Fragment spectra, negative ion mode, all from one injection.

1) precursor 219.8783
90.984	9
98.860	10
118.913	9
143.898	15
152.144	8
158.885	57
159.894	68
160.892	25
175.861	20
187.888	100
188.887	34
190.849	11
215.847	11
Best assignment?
Likely inorganic or metal-containing ion. Estimated probability 0.80. Retention 40.3 min. Collision energy 21.5.

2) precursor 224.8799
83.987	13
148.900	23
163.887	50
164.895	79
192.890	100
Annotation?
Likely inorganic or metal-containing ion. Estimated probability 0.80. Retention 40.1 min. Collision energy 21.5.

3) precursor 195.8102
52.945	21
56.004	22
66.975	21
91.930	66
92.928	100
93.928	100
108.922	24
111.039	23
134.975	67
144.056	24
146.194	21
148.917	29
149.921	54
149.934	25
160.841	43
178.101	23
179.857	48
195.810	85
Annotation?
Likely inorganic or metal-containing ion. Estimated probability 0.80. The spectrum may be mixed. Retention 40.3 min. Collision energy 21.5.

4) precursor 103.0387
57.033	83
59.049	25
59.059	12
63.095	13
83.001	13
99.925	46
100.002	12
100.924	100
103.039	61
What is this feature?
Losses from the precursor: CH2O2 to 57.033. The spectrum may be mixed. Retention 40.1 min. Collision energy 21.5.

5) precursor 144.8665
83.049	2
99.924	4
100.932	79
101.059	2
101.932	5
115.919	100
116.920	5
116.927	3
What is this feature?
Likely inorganic or metal-containing ion. Estimated probability 0.80. The spectrum may be mixed. Retention 40.5 min. Collision energy 21.5.

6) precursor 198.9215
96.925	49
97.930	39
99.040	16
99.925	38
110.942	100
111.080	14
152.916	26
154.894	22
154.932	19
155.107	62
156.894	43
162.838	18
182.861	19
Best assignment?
Likely inorganic or metal-containing ion. Estimated probability 0.80. The spectrum may be mixed. Retention 40.9 min. Collision energy 21.5.

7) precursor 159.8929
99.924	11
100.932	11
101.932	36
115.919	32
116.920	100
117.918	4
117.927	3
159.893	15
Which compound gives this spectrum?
Likely inorganic or metal-containing ion. Estimated probability 0.80. The spectrum may be mixed. Retention 40.8 min. Collision energy 21.5.

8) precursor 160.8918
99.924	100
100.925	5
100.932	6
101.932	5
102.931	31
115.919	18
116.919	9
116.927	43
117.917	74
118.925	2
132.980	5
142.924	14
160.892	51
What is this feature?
Likely inorganic or metal-containing ion. Estimated probability 0.80. The spectrum may be mixed. Retention 40.5 min. Collision energy 21.5.

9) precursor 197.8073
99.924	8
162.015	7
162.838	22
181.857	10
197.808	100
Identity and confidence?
Likely inorganic or metal-containing ion. Estimated probability 0.65. Retention 40.3 min. Collision energy 21.5.

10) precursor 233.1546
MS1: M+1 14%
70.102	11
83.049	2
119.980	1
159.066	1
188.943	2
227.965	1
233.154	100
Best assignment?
Best ion formula, uncertain: C15H21O2-. This ion alone may not settle the call. Retention 40.2 min. Collision energy 21.5.

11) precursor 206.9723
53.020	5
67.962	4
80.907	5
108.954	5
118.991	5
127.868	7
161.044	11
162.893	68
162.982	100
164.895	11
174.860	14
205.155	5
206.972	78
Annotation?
Likely inorganic or metal-containing ion. Estimated probability 0.80. The spectrum may be mixed. Retention 40.7 min. Collision energy 21.5.

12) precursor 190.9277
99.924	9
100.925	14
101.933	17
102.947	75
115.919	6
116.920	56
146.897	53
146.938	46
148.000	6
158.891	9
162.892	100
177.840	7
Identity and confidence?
Likely inorganic or metal-containing ion. Estimated probability 0.80. The spectrum may be mixed. Retention 41.0 min. Collision energy 21.5.

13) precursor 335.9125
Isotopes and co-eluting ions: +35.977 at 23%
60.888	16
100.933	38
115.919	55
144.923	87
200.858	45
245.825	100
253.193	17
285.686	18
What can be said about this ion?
Likely inorganic or metal-containing ion. Estimated probability 0.80. Retention 40.5 min. Collision energy 21.5.

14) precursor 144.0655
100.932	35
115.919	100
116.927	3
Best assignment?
Likely inorganic or metal-containing ion. Estimated probability 0.80. Retention 40.7 min. Collision energy 21.5.

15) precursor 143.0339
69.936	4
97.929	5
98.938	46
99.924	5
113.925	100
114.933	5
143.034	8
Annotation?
Likely inorganic or metal-containing ion. Estimated probability 0.80. The spectrum may be mixed. Retention 41.0 min. Collision energy 21.5.

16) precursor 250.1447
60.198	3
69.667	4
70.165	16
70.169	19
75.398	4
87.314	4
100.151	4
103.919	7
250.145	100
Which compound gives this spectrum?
Likely inorganic or metal-containing ion. This scan alone may not settle the call. Estimated probability 0.78. Retention 40.4 min. Collision energy 21.5.

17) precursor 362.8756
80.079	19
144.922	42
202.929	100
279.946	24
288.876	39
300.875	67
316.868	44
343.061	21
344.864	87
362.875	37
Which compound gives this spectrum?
Likely inorganic or metal-containing ion. Estimated probability 0.80. Retention 40.6 min. Collision energy 21.5.

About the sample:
Organism or sample type: Solanum lycopersicum
MS platform: Thermo Q Exactive Plus Orbitrap
Preparation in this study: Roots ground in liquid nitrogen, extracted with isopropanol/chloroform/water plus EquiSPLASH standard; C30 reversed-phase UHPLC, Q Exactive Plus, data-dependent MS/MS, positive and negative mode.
Strain: Moneymaker
Extract: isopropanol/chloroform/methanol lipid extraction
Method: C30 reversed phase, negative mode
Treatment: hypoxia (48 h waterlogging)
Material: roots
Study: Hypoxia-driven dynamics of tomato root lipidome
